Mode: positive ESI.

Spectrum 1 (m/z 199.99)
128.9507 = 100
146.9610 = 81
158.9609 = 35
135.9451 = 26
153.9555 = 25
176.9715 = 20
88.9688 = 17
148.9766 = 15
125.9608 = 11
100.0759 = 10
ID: Reads as inorganic or metal-containing ion. Confidence 0.80. Observed at 2.1 min.

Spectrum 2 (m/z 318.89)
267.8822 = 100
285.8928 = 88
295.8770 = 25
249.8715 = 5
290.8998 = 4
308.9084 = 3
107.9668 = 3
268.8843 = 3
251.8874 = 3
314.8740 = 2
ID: Reads as inorganic or metal-containing ion. Confidence 0.80. Observed at 2.1 min.

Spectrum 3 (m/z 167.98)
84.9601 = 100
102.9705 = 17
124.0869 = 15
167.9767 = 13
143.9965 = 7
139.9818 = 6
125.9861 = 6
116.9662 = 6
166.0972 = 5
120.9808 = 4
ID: Unknown. Observed at 2.2 min.

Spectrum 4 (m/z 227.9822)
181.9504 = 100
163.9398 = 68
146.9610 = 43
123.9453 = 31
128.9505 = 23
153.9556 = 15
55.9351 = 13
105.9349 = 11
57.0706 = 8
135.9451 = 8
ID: Reads as inorganic or metal-containing ion. Confidence 0.80. Observed at 2.2 min.

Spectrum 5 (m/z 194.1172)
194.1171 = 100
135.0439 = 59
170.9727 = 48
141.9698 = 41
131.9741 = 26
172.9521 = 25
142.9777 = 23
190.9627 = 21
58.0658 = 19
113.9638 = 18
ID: Small ions: 58.0658 C3H8N+. Observed at 2.2 min.

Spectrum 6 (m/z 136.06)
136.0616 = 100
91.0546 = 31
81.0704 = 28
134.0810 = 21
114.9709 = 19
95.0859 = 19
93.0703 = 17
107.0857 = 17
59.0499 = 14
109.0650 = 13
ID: Small ions: 59.0499 C3H7O+. Observed at 2.2 min.

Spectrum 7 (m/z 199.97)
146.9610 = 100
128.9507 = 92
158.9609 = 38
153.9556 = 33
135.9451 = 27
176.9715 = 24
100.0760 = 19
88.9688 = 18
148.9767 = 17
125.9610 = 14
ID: Reads as inorganic or metal-containing ion. Confidence 0.80. Observed at 2.2 min.

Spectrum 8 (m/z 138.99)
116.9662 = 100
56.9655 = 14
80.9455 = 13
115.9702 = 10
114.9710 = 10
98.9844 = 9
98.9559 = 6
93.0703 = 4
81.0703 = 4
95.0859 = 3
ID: Reads as inorganic or metal-containing ion. Confidence 0.80. Observed at 2.2 min.

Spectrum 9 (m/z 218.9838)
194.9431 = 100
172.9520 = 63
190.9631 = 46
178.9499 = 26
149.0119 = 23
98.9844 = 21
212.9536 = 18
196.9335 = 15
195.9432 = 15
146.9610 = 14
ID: Reads as inorganic or metal-containing ion. Confidence 0.80. Observed at 2.2 min.

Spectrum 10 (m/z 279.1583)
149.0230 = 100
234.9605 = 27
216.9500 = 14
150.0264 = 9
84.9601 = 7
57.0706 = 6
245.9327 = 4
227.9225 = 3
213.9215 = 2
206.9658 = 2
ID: Small ions: 57.0706 C4H9+. Observed at 2.3 min.

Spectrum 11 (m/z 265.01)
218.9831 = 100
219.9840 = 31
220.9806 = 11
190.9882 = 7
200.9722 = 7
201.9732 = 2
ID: Reads as inorganic or metal-containing ion. Confidence 0.80. Observed at 2.3 min.

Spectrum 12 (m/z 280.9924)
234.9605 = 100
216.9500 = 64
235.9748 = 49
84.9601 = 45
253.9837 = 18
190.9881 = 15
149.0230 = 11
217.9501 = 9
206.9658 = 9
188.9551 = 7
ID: Reads as inorganic or metal-containing ion. Confidence 0.80. Observed at 2.3 min.

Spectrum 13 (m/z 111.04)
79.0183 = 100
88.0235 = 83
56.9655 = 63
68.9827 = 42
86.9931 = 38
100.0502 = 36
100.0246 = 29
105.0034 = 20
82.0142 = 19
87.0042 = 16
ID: Not annotated. Observed at 2.3 min.

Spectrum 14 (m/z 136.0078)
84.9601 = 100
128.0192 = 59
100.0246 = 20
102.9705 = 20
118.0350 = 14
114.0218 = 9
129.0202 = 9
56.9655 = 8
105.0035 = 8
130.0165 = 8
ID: Not annotated. Observed at 2.4 min.

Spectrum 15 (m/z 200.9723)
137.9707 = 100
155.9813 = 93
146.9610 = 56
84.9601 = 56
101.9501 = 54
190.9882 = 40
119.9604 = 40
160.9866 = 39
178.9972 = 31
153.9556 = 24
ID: Reads as inorganic or metal-containing ion. Confidence 0.65. Observed at 2.4 min.

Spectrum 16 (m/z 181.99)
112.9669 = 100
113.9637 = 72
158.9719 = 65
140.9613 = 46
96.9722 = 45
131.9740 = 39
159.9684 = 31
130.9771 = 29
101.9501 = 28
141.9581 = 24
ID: Reads as inorganic or metal-containing ion. Confidence 0.80. Observed at 2.4 min.

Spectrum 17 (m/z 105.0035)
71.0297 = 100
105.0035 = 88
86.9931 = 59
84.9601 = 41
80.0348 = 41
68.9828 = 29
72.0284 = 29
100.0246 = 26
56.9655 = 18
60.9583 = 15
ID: Unassigned. Observed at 2.4 min.

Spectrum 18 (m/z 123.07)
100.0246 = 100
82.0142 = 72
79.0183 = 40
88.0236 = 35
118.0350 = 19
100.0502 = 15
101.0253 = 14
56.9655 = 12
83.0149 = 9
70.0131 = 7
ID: Small ions: 79.0183 C5H3O+. Observed at 2.4 min.

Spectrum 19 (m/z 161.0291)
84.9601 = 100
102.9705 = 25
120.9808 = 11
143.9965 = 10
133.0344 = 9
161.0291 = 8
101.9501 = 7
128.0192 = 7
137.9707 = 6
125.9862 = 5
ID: Reads as inorganic or metal-containing ion. A better scan would help confirm this. Confidence 0.78. Observed at 2.4 min.

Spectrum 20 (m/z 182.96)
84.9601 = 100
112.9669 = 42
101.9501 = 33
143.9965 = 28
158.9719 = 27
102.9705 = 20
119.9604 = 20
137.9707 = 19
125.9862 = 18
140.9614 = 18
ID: Reads as inorganic or metal-containing ion. Confidence 0.65. Observed at 2.4 min.

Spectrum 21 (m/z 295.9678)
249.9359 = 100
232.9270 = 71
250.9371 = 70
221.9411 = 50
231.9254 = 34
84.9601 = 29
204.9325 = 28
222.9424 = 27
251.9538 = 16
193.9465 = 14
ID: Reads as inorganic or metal-containing ion. Confidence 0.80. Observed at 2.5 min.

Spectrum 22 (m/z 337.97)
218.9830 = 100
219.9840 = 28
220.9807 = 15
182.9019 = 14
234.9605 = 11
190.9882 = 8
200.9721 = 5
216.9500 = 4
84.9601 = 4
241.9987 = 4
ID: Reads as inorganic or metal-containing ion. Confidence 0.65. Observed at 2.5 min.

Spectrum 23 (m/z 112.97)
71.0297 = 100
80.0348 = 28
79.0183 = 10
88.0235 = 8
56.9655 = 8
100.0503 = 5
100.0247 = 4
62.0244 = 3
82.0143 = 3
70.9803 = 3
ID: No confident match or formula. Observed at 2.5 min.

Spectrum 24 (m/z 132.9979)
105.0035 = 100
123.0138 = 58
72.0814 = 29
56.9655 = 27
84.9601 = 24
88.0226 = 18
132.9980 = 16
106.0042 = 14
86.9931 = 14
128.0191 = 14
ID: Unknown. Observed at 2.5 min.

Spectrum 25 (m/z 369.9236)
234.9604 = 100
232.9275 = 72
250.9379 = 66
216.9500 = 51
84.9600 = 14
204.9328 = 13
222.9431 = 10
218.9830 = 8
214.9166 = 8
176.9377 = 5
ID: Reads as inorganic or metal-containing ion. Confidence 0.80. Observed at 2.5 min.

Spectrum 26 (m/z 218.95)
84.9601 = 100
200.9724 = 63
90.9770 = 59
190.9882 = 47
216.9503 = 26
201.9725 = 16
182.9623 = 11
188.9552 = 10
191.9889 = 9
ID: Reads as inorganic or metal-containing ion. Confidence 0.65. Observed at 2.5 min.

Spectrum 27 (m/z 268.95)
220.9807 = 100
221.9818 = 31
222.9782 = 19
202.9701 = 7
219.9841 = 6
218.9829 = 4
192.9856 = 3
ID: Reads as inorganic or metal-containing ion. Confidence 0.65. Observed at 2.5 min.

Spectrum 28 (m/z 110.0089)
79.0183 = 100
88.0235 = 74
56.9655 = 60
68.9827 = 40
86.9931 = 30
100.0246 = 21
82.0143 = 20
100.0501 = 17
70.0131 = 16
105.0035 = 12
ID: Likely magnesium adduct ion: MgC3H4NO2+. Confidence 0.71. Observed at 2.5 min.

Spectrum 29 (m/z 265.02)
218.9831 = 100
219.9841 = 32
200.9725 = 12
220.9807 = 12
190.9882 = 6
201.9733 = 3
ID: Reads as inorganic or metal-containing ion. Confidence 0.80. Observed at 2.5 min.

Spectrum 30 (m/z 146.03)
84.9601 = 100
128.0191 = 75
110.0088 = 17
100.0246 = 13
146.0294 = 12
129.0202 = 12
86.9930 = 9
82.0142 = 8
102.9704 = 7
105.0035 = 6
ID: Unknown. Observed at 2.5 min.

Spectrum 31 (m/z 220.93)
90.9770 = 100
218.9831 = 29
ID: Reads as inorganic or metal-containing ion. Confidence 0.80. Observed at 2.5 min.

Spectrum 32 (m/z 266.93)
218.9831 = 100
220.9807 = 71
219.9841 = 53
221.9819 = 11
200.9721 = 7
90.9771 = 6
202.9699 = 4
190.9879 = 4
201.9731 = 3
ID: Reads as inorganic or metal-containing ion. Confidence 0.65. Observed at 2.6 min.

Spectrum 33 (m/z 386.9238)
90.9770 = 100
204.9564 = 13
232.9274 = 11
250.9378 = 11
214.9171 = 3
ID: Reads as inorganic or metal-containing ion. Confidence 0.80. Observed at 2.6 min.

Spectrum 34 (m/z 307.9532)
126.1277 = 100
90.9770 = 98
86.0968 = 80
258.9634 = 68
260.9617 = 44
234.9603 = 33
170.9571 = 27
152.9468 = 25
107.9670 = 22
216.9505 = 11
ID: Reads as inorganic or metal-containing ion. Confidence 0.65. Observed at 2.6 min.

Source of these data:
Organism or sample type: Nostoc punctiforme
Mass spectrometer: Q Exactive
Study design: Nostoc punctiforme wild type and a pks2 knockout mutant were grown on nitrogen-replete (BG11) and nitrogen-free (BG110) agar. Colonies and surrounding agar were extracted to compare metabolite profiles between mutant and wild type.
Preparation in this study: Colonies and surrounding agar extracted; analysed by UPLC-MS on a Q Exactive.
This injection: strain: ATCC 29133 (PCC 73102); extract: colony and surrounding agar; genotype: wild type; medium: BG110 agar (no nitrogen)
Title: Nostoc punctiforme ATCC 29133
